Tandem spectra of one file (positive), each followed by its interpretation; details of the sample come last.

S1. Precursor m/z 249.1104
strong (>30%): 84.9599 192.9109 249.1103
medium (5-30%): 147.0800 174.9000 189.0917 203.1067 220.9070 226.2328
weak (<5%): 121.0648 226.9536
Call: Reads as inorganic or metal-containing ion. tR 142 s.

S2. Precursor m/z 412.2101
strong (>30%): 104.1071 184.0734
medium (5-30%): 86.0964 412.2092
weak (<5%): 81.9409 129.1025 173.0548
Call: A weak lead: LPC 9:1;O, C17H34NO8P, [M+H]+. tR 143 s.
Peaks:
  412.2092 C17H35NO8P+ (precursor)
  184.0734 C5H15NO4P+
  104.1071 C5H14NO+
  86.0964 C5H12N+

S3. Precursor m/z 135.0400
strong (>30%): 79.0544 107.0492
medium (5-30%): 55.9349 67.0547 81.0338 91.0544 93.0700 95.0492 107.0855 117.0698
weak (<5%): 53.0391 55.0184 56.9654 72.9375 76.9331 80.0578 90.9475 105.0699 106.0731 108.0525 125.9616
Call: Fragments with one fitting formula: 95.0492 C6H7O+, 81.0338 C5H5O+, 79.0544 C6H7+. tR 144 s.

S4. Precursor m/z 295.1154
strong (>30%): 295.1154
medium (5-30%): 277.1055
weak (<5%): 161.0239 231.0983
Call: C13H20NaO6+; most likely C13H20O6 as [M+Na]+. No structure assigned. tR 148 s.
Peaks:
  295.1154 C13H20NaO6+ (precursor)
  277.1055 C13H18NaO5+
  161.0239 C9H5O3+

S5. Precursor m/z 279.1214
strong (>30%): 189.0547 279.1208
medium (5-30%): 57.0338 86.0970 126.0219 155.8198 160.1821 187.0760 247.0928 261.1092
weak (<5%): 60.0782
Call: Fragments with one fitting formula: 86.0970 C5H12N+, 57.0338 C3H5O+. Often a marker: 86.0970 (leucine or isoleucine immonium); isomers are possible. tR 153 s.

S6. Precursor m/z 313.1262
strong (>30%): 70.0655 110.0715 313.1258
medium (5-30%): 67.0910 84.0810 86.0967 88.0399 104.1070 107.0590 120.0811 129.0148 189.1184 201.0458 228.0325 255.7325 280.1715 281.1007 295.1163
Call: Precursor loses H2O to 295.1163, CH4O to 281.1007. Fragments with one fitting formula: 120.0811 C8H10N+, 110.0715 C5H8N3+, 104.1070 C5H14NO+, 88.0399 C3H6NO2+, 86.0967 C5H12N+, 84.0810 C5H10N+, 70.0655 C4H8N+. Often a marker: 110.0715 (histidine immonium), 86.0967 (leucine or isoleucine immonium), 84.0810 (lysine or pipecolate immonium); isomers are possible. tR 153 s.

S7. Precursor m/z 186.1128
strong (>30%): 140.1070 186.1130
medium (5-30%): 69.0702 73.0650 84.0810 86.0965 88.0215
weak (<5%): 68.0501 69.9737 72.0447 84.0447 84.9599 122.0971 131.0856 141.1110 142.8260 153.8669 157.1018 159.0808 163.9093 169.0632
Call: C9H16NO3+; most likely C9H15NO3 as [M+H]+. No structure assigned. tR 153 s.
Peaks:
  186.1130 C9H16NO3+ (precursor)
  140.1070 C8H14NO+
  86.0965 C5H12N+
  84.0810 C5H10N+
  84.0447 C4H6NO+
  73.0650 C4H9O+
  72.0447 C3H6NO+
  69.0702 C5H9+

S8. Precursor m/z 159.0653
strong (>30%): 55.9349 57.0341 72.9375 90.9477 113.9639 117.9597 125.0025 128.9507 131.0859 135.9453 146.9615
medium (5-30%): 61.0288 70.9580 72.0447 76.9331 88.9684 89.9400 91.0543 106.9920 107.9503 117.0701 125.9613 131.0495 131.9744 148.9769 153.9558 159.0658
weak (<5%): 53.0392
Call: Ion formula probably C7H11O4+. A better scan would help confirm this. Some main peaks are unassigned, so the spectrum may be mixed. tR 154 s.

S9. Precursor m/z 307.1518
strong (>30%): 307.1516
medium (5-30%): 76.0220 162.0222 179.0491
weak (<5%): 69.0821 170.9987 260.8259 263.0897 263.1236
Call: The ion is C15H24NaO5+. A better scan would help confirm this. tR 156 s.

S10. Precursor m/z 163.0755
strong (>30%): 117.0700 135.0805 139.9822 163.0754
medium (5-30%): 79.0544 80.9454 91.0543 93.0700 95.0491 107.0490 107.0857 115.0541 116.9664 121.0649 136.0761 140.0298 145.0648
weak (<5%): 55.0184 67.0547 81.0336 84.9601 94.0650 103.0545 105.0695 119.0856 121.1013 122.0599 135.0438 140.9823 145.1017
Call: The ion is C10H11O2+. tR 157 s.
Peaks:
  163.0754 C10H11O2+ (precursor)
  145.0648 C10H9O+
  135.0805 C9H11O+
  135.0438 C8H7O2+
  121.0649 C8H9O+
  119.0856 C9H11+
  117.0700 C9H9+
  115.0541 C9H7+
  107.0857 C8H11+
  107.0490 C7H7O+
  105.0695 C8H9+
  103.0545 C8H7+
  95.0491 C6H7O+
  93.0700 C7H9+
  91.0543 C7H7+
  81.0336 C5H5O+
  79.0544 C6H7+
  67.0547 C5H7+
  55.0184 C3H3O+

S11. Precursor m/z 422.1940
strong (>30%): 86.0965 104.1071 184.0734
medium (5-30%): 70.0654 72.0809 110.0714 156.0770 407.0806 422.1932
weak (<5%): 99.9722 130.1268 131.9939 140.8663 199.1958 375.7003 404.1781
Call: Fragments with one fitting formula: 156.0770 C6H10N3O2+, 110.0714 C5H8N3+, 104.1071 C5H14NO+, 86.0965 C5H12N+, 72.0809 C4H10N+, 70.0654 C4H8N+. Often a marker: 104.1071 (choline); isomers are possible. tR 157 s.

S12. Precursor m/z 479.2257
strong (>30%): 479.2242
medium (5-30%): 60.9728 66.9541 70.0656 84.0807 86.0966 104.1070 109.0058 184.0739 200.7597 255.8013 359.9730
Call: Fragments with one fitting formula: 104.1070 C5H14NO+, 86.0966 C5H12N+, 84.0807 C5H10N+, 70.0656 C4H8N+. Often a marker: 104.1070 (choline), 84.0807 (lysine or pipecolate immonium), 70.0656 (proline immonium); isomers are possible. tR 157 s.

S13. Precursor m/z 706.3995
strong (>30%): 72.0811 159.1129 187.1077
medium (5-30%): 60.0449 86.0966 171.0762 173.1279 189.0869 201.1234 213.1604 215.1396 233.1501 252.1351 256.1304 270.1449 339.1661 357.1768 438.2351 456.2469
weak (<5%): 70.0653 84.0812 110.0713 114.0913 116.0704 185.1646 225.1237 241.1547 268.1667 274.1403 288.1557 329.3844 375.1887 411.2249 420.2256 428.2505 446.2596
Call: C30H56N7O12+; most likely C30H55N7O12 as [M+H]+. No structure assigned. tR 158 s.
Peaks:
  456.2469 C20H34N5O7+
  270.1449 C12H20N3O4+
  252.1351 C12H18N3O3+
  233.1501 C10H21N2O4+
  215.1396 C10H19N2O3+
  213.1604 C11H21N2O2+
  201.1234 C9H17N2O3+
  189.0869 C7H13N2O4+
  187.1077 C8H15N2O3+
  173.1279 C8H17N2O2+
  171.0762 C7H11N2O3+
  159.1129 C7H15N2O2+
  114.0913 C6H12NO+
  86.0966 C5H12N+
  72.0811 C4H10N+
  60.0449 C2H6NO+
Possible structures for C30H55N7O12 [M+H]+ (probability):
  CC(C)CC(NC(=O)C(NC(=O)C(CO)NC(=O)C(NC(=O)C(NC(=O)C(N)CO)C(C)C)C(C)O)C(C)C)C(=O)NC(C(=O)O)C(C)O (in silico), p=17%
  something else, p=83%

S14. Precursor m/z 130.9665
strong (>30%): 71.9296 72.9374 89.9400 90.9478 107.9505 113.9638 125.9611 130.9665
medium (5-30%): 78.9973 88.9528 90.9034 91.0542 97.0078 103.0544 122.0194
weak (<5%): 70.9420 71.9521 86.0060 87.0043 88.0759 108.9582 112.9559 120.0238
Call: Reads as inorganic or metal-containing ion. tR 159 s.

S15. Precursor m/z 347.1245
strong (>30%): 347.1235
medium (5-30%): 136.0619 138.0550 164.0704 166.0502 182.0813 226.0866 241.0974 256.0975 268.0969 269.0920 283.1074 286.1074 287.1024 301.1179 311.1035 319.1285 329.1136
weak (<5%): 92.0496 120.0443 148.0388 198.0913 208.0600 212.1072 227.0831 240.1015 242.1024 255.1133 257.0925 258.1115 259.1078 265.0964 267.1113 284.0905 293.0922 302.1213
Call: Ion formula probably C17H19N2O6+. tR 159 s.
Peaks:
  347.1235 C17H19N2O6+ (precursor)
  329.1136 C17H17N2O5+
  319.1285 C16H19N2O5+
  311.1035 C17H15N2O4+
  301.1179 C16H17N2O4+
  293.0922 C17H13N2O3+
  287.1024 C15H15N2O4+
  286.1074 C16H16NO4+
  283.1074 C16H15N2O3+
  269.0920 C15H13N2O3+
  268.0969 C16H14NO3+
  267.1113 C13H17NO5+•
  265.0964 C16H13N2O2+
  259.1078 C14H15N2O3+
  257.0925 C14H13N2O3+
  256.0975 C15H14NO3+
  255.1133 C15H15N2O2+
  241.0974 C14H13N2O2+
  240.1015 C15H14NO2+
  226.0866 C14H12NO2+
  212.1072 C14H14NO+
  198.0913 C13H12NO+
  182.0813 C9H12NO3+
  166.0502 C8H8NO3+
  164.0704 C9H10NO2+
  148.0388 C8H6NO2+
  138.0550 C7H8NO2+
  120.0443 C7H6NO+
  92.0496 C6H6N+
Possible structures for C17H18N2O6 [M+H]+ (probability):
  O=Cc1cc(CCC(=O)O)c(Cc2[nH]c(C=O)cc2CCC(=O)O)[nH]1, p=14%
  something else, p=86%

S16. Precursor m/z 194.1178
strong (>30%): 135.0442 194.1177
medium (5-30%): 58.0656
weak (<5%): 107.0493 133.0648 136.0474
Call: Tentatively (4-carboxyphenyl)methyl-trimethylazanium, C[N+](C)(C)Cc1ccc(C(=O)O)cc1 (C11H16NO2, [M]+). tR 160 s.
Peaks:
  194.1177 C11H16NO2+ (precursor)
  135.0442 C8H7O2+
  133.0648 C9H9O+
  107.0493 C7H7O+
  58.0656 C3H8N+
Possible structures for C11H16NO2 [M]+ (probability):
  (4-carboxyphenyl)methyl-trimethylazanium, C[N+](C)(C)Cc1ccc(C(=O)O)cc1, p=58%
  (3-carboxyphenyl)methyl-trimethylazanium, C[N+](C)(C)Cc1cccc(C(=O)O)c1, p=6%
  something else, p=36%

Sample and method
Source: Mus musculus
Acquired on: Q Exactive
Preparation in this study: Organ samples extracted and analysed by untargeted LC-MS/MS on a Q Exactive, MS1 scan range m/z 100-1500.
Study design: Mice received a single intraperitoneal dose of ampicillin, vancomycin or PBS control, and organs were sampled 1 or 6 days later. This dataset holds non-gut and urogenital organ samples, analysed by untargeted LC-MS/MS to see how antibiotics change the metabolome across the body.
Sex: female
Material: heart
Dataset: ABX 3D Mouse Plates 22-28
Keywords: 3DMouse
